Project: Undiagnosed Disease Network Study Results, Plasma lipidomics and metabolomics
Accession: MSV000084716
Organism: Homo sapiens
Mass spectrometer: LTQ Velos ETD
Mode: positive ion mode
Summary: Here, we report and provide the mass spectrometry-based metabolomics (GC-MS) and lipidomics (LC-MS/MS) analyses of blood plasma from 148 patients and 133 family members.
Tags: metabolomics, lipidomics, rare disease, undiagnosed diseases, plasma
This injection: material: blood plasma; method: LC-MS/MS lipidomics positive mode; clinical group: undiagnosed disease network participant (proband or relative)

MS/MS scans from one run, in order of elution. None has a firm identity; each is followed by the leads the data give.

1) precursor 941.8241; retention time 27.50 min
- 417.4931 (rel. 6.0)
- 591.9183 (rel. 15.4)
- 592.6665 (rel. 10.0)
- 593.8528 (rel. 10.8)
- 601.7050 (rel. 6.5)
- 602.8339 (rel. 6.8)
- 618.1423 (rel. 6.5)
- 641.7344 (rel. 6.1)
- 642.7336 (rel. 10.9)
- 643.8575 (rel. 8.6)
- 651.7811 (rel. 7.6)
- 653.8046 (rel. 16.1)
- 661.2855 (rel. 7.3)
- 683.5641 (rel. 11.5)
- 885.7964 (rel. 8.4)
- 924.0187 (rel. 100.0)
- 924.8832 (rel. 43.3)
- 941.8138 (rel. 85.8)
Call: Best ion formula, uncertain: C59H109N2O6+. Another ion of the same compound would help confirm this.

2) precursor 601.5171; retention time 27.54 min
- 93.0698 (rel. 9.3) C7H9+
- 95.0855 (rel. 39.7) C7H11+
- 97.1011 (rel. 12.9) C7H13+
- 107.0856 (rel. 9.1) C8H11+
- 109.1012 (rel. 28.2) C8H13+
- 111.1169 (rel. 6.7) C8H15+
- 121.1014 (rel. 21.0) C9H13+
- 123.1170 (rel. 17.1) C9H15+
- 135.1171 (rel. 21.6) C10H15+
- 137.1328 (rel. 8.7) C10H17+
- 149.1328 (rel. 13.6) C11H17+
- 163.1485 (rel. 9.1) C12H19+
- 245.2268 (rel. 6.6) C18H29+
- 247.2425 (rel. 7.7) C18H31+
- 263.2374 (rel. 21.1) C18H31O+
- 265.2532 (rel. 15.7) C18H33O+
- 545.4939 (rel. 7.5) C36H65O3+
- 601.5200 (rel. 100.0) C39H69O4+ (precursor)
Call: Ion C39H69O4+, likely [M+H-H2O]+ of C39H70O5; structure open.

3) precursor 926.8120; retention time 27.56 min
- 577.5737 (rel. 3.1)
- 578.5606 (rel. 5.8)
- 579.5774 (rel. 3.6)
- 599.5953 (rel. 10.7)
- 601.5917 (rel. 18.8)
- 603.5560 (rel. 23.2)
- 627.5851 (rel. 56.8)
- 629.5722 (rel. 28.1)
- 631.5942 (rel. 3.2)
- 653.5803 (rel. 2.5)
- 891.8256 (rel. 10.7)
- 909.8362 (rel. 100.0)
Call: Best ion formula, uncertain: C59H108NO6+. This scan alone may not settle the call.

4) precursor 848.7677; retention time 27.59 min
- 313.2879 (rel. 2.4)
- 547.5089 (rel. 5.0) C36H67O3+
- 549.5603 (rel. 22.9) C37H73O2+
- 551.5444 (rel. 93.4)
- 575.5224 (rel. 100.0) C34H71O6+
- 577.5192 (rel. 12.2) C37H69O4+
- 603.5635 (rel. 7.1)
- 813.8474 (rel. 2.1)
- 831.7671 (rel. 8.0)
Call: Ion C53H102NO6+, likely [M+NH4]+ of C53H98O6; structure open. Class: Glycerolipids.

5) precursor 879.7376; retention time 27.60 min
- 575.5324 (rel. 10.4)
- 577.5612 (rel. 13.2)
- 578.5622 (rel. 4.7)
- 579.5792 (rel. 5.9)
- 580.5831 (rel. 4.6)
- 581.5547 (rel. 3.2)
- 595.5319 (rel. 4.7) C37H71O5+
- 597.5526 (rel. 100.0)
- 598.7995 (rel. 5.2)
- 599.5394 (rel. 87.7)
- 601.5383 (rel. 11.9) C36H73O6+
- 604.5759 (rel. 4.1)
- 605.5569 (rel. 3.5)
- 623.5403 (rel. 98.2)
- 624.5192 (rel. 3.5)
- 625.5220 (rel. 3.6)
- 861.8705 (rel. 4.1)
- 862.8127 (rel. 3.4)
Call: Ion formula C55H100NaO6+; adduct and structure open. Class: Glycerolipids. This scan alone may not settle the call.

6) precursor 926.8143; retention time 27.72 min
- 315.3395 (rel. 3.7)
- 577.6141 (rel. 39.0)
- 601.6312 (rel. 2.3)
- 603.6104 (rel. 21.6) C41H79O2+
- 605.6432 (rel. 2.7)
- 625.6360 (rel. 6.9)
- 627.6305 (rel. 33.6) C40H83O4+
- 629.6279 (rel. 5.2)
- 653.6265 (rel. 30.1) C45H81O2+
- 891.8823 (rel. 7.8)
- 909.8842 (rel. 100.0)
Call: Best ion formula, uncertain: C59H108NO6+.

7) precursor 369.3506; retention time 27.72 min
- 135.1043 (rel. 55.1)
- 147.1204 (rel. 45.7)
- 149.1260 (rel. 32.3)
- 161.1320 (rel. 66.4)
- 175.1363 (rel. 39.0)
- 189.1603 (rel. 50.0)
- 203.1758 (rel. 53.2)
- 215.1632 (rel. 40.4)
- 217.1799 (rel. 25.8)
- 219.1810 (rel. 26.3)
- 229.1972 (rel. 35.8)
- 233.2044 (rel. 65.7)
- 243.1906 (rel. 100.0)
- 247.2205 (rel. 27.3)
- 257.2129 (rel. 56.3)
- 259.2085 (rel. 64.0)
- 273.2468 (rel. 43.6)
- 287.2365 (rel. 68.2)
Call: Ion formula C27H45+; adduct and structure open. This scan alone may not settle the call. Some main peaks are unassigned, so the spectrum may be mixed.

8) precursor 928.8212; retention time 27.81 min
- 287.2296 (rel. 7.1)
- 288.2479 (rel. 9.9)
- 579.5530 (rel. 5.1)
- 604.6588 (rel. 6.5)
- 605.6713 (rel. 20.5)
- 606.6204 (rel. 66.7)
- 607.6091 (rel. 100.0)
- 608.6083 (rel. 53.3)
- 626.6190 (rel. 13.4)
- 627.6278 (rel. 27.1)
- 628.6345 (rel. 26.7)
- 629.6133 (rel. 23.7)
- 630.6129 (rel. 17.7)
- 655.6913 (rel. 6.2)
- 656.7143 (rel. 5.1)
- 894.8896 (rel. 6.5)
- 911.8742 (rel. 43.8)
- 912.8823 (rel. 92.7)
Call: Best ion formula, uncertain: C59H108NO6+. The selected precursor is its M+2 isotope peak.

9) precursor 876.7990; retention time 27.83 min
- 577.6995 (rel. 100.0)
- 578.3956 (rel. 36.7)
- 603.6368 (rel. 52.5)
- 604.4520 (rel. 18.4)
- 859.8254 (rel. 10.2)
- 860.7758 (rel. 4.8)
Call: Best ion formula, uncertain: C55H106NO6+. This scan alone may not settle the call.

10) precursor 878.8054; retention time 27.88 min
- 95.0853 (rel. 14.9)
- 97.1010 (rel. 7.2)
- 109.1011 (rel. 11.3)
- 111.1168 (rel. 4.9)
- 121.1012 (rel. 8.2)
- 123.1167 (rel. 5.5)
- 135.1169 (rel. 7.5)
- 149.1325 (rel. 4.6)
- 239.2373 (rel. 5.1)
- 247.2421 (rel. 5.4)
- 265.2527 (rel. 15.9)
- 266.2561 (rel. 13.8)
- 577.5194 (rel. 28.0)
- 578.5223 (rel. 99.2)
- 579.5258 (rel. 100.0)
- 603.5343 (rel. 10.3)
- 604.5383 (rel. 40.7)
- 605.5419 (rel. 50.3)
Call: Best ion formula, uncertain: C55H106NO6+. The selected precursor is its M+2 isotope peak.

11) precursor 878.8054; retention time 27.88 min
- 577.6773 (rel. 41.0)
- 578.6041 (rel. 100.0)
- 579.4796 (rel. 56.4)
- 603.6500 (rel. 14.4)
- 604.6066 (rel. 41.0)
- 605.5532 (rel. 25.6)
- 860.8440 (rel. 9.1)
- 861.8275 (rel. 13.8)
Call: Best ion formula, uncertain: C55H106NO6+. The selected precursor is its M+2 isotope peak.

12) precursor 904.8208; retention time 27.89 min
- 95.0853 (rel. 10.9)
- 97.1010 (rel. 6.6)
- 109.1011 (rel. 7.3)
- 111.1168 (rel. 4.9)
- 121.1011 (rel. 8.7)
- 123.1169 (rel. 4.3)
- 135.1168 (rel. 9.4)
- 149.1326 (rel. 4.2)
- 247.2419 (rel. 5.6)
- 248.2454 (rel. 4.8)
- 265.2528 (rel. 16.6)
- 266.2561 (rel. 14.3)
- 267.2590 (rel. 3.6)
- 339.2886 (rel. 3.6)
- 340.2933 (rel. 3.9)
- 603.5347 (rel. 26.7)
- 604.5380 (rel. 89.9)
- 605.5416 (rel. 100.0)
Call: Ion formula C57H108NO6+; adduct and structure open. The selected precursor is its M+2 isotope peak.

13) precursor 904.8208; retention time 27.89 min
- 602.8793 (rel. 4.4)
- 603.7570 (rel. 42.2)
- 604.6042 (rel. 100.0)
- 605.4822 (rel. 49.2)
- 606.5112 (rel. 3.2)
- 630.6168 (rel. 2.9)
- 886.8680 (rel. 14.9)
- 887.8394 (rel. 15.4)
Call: Best ion formula, uncertain: C57H108NO6+. The selected precursor is its M+2 isotope peak.

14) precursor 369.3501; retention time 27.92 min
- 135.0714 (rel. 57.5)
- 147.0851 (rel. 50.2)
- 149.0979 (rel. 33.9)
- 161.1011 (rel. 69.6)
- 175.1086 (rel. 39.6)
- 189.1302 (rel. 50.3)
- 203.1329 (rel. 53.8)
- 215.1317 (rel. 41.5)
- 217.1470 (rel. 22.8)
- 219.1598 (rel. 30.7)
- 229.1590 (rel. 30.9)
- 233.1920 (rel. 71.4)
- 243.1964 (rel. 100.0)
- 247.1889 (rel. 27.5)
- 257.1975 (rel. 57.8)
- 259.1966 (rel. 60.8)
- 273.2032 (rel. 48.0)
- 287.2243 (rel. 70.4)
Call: Ion formula C27H45+; adduct and structure open. This scan alone may not settle the call. Some main peaks are unassigned, so the spectrum may be mixed.

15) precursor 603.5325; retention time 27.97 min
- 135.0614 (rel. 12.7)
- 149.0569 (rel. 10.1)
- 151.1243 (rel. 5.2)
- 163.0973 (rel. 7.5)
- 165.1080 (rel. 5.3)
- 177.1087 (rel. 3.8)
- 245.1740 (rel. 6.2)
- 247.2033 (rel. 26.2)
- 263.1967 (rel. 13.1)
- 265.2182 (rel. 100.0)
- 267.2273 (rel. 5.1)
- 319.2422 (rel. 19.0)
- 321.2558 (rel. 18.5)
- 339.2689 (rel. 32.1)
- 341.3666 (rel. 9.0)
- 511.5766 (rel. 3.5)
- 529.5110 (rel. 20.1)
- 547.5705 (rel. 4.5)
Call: Best ion formula, uncertain: C39H71O4+. This scan alone may not settle the call.
